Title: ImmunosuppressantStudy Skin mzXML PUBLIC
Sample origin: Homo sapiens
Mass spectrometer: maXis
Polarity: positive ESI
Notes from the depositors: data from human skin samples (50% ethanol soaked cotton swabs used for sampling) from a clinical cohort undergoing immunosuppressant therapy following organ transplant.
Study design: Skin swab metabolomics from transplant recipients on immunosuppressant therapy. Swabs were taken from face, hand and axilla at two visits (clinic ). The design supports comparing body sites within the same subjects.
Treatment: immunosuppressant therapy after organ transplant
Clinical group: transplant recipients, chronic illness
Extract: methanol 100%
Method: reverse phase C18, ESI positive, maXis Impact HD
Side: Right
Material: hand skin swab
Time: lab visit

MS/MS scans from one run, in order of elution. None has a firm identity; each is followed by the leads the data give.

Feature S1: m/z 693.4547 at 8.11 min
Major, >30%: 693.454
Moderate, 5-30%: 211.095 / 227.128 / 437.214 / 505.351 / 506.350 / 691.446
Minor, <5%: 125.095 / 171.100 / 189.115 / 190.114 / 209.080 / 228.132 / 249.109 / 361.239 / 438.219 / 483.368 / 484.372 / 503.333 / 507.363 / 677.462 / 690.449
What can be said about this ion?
Best ion formula, uncertain: C37H66NaO10+.
Annotated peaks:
125.095: C6H14NaO+
171.100: C7H16NaO3+
209.080: C11H13O4+
227.128: C12H19O4+
249.109: C12H18NaO4+
361.239: C22H33O4+
437.214: C21H34NaO8+
503.333: C28H48NaO6+
507.363: C28H52NaO6+
693.454: precursor

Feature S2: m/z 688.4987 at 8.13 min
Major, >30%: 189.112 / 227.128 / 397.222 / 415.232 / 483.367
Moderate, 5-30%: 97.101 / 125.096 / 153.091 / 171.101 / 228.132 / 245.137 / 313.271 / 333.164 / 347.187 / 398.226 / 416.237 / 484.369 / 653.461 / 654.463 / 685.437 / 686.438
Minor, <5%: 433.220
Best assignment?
Best ion formula, uncertain: C37H70NO10+.
Annotated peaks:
97.101: C7H13+
125.096: C8H13O+
153.091: C9H13O2+
171.101: C9H15O3+
189.112: C9H17O4+
227.128: C12H19O4+
347.187: C20H27O5+
415.232: C21H35O8+
483.367: C28H51O6+
653.461: C37H65O9+

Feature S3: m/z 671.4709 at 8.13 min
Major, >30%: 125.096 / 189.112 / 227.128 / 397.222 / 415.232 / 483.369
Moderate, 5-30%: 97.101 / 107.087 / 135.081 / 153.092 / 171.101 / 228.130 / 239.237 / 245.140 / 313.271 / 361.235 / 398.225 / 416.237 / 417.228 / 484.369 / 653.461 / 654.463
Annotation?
Best ion formula, uncertain: C37H67O10+.
Annotated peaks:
97.101: C7H13+
107.087: C8H11+
125.096: C8H13O+
135.081: C9H11O+
153.092: C9H13O2+
171.101: C9H15O3+
189.112: C9H17O4+
227.128: C12H19O4+
239.237: C16H31O+
245.140: C12H21O5+
397.222: C21H33O7+
415.232: C21H35O8+
483.369: C28H51O6+
653.461: C37H65O9+

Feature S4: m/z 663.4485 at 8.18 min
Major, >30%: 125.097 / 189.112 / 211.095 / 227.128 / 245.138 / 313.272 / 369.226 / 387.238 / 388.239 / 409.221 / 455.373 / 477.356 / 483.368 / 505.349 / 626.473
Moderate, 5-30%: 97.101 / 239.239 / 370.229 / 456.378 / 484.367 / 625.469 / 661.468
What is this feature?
Best ion formula, uncertain: C42H64O4P+. A better scan would help confirm this.

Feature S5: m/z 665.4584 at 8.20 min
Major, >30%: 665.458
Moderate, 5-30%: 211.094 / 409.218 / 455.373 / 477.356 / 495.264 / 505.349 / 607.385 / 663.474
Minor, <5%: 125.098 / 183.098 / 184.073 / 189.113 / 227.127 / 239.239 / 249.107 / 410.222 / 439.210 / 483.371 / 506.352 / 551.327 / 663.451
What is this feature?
Best ion formula, uncertain: C36H66NaO9+.
Annotated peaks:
183.098: C8H16NaO3+
184.073: C9H12O4+•
189.113: C9H17O4+
211.094: C9H16NaO4+
239.239: C16H31O+
409.218: C20H34NaO7+
483.371: C28H51O6+
505.349: C28H50NaO6+
607.385: C32H56NaO9+
665.458: precursor

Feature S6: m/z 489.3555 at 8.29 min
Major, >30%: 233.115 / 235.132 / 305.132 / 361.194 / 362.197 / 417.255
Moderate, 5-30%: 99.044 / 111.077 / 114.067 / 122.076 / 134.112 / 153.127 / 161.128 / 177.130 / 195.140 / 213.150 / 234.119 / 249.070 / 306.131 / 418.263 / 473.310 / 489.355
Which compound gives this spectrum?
Best ion formula, uncertain: C28H50NaO5+. Much of the strong signal is not assigned to this ion.

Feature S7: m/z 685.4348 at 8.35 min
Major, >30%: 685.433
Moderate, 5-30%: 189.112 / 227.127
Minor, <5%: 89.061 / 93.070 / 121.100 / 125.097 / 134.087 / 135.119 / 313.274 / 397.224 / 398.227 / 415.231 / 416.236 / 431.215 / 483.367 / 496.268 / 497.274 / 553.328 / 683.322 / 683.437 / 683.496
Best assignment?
Ion formula C42H63NaO4P+; adduct and structure open. Another ion of the same compound would help confirm this.

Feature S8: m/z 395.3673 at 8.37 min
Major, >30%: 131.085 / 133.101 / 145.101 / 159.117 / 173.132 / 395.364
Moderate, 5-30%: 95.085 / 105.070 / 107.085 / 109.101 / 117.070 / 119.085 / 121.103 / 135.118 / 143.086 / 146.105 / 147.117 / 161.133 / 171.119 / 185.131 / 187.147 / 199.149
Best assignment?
Best ion formula, uncertain: C29H47+. Class: Steroids and steroid derivatives. (p = 0.88).
Chance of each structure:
Ikshusterol, CCC(CCC(C)C1CCC2C3C(O)C=C4CC(O)CCC4(C)C3CCC12C)C(C)C as [M+H-2H2O]+ (19%)
Stigmast-4-ene-3,6-diol, CCC(CCC(C)C1CCC2C3CC(O)C4=CC(O)CCC4(C)C3CCC12C)C(C)C as [M+H-2H2O]+ (4%)
CCC(CCC(C)C1CCC2C3C=CC4=CC=CCC4(C)C3CCC12C)C(C)C as [M+H]+ (4%)
other (73%)
Annotated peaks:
95.085: C7H11+
105.070: C8H9+
107.085: C8H11+
109.101: C8H13+
117.070: C9H9+
119.085: C9H11+
131.085: C10H11+
133.101: C10H13+
143.086: C11H11+
145.101: C11H13+
147.117: C11H15+
159.117: C12H15+
161.133: C12H17+
173.132: C13H17+
199.149: C15H19+
395.364: precursor

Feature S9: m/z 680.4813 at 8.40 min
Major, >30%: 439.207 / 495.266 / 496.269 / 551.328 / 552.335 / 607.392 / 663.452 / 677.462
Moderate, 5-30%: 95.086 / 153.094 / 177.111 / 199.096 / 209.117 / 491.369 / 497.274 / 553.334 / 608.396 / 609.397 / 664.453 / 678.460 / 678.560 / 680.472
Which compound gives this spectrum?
Likely Tris(2,4-di-tert-butylphenyl)phosphate, CC(C)(C)c1ccc(OP(=O)(Oc2ccc(C(C)(C)C)cc2C(C)(C)C)Oc2ccc(C(C)(C)C)cc2C(C)(C)C)c(C(C)(C)C)c1 (C42H63O4P, [M+NH4]+). (p = 0.71).
Chance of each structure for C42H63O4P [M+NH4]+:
Tris(2,4-di-tert-butylphenyl)phosphate, CC(C)(C)c1ccc(OP(=O)(Oc2ccc(C(C)(C)C)cc2C(C)(C)C)Oc2ccc(C(C)(C)C)cc2C(C)(C)C)c(C(C)(C)C)c1 (71%)
other (29%)
Annotated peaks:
95.086: C7H11+
495.266: C30H40O4P+
551.328: C34H48O4P+
552.335: C34H49O4P+•
607.392: C38H56O4P+
663.452: C42H64O4P+

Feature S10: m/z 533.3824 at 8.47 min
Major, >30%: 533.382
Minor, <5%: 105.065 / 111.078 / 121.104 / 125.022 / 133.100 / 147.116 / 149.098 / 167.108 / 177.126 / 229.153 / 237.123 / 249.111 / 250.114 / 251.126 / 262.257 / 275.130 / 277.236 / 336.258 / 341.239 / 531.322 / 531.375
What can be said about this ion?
Ion formula C30H54NaO6+; adduct and structure open. Another ion of the same compound would help confirm this.

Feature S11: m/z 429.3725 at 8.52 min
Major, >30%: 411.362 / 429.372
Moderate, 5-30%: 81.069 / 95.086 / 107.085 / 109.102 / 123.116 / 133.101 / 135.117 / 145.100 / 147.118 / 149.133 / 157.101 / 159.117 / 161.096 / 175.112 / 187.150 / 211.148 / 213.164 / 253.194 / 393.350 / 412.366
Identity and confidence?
Tentatively CCC(CCC(C)C1CCC2C3C(=O)C=C4CC(O)CCC4(C)C3CCC12C)C(C)C or a related isomer (C29H48O2, [M+H]+). Class: Steroids and steroid derivatives. (p = 0.50).
Chance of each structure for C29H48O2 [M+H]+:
CCC(CCC(C)C1CCC2C3C(=O)C=C4CC(O)CCC4(C)C3CCC12C)C(C)C (24%)
6alpha-hydroxystigmast-4-en-3-one, CCC(CCC(C)C1CCC2C3CC(O)C4=CC(=O)CCC4(C)C3CCC12C)C(C)C (10%)
CCC(CCC(C)C1CCC2C3C(C=O)=C4CC(O)CCC4(C)C3CCC12C)C(C)C (5%)
other (61%)
Annotated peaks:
81.069: C6H9+
95.086: C7H11+
107.085: C8H11+
109.102: C8H13+
123.116: C9H15+
133.101: C10H13+
135.117: C10H15+
147.118: C11H15+
149.133: C11H17+
157.101: C12H13+
159.117: C12H15+
161.096: C11H13O+
175.112: C12H15O+
211.148: C16H19+
213.164: C16H21+
393.350: C29H45+
411.362: C29H47O+
429.372: precursor

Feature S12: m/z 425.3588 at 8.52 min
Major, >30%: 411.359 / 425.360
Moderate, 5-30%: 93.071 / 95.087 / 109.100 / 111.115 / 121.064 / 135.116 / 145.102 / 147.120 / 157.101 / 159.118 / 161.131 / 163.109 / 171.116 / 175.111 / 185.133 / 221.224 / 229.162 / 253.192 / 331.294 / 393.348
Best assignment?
Fragments with one fitting formula: 157.101 C12H13+, 145.102 C11H13+, 135.116 C10H15+, 109.100 C8H13+, 93.071 C7H9+. No confident formula. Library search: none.

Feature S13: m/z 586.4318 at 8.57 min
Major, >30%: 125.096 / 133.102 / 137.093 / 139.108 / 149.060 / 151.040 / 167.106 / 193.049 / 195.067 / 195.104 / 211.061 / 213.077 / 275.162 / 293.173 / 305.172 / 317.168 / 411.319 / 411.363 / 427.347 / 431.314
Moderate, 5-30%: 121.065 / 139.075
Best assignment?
Fragments with one fitting formula: 133.102 C10H13+, 121.065 C8H9O+. No confident formula. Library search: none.

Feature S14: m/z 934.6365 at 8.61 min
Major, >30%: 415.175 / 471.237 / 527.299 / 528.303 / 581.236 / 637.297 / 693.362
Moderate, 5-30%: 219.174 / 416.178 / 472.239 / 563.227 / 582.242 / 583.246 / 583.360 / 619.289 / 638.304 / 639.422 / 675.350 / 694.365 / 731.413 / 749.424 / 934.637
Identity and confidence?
[M+NH4]+ of C56H84O10; best candidate, uncertain: CC(C)(C)c1cc(CCC(=O)OCC(CO)(COC(=O)CCc2cc(C(C)(C)C)c(O)c(C(C)(C)C)c2)COC(=O)CCc2cc(C(C)(C)C)c(O)c(C(C)(C)C)c2)cc(C(C)(C)C)c1O. (p = 0.56).
Annotated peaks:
219.174: C15H23O+
415.175: C23H27O7+
471.237: C27H35O7+
527.299: C31H43O7+
581.236: C32H37O10+
583.360: C35H51O7+
637.297: C36H45O10+
639.422: C39H59O7+
693.362: C40H53O10+
749.424: C44H61O10+
934.637: precursor

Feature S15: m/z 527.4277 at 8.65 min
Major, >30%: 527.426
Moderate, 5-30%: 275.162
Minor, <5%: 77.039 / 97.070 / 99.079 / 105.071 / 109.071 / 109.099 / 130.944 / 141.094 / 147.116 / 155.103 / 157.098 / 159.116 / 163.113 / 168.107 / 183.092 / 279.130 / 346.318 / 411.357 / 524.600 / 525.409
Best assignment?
Fragments with one fitting formula: 163.113 C11H15O+, 105.071 C8H9+, 77.039 C6H5+. No confident formula. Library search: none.
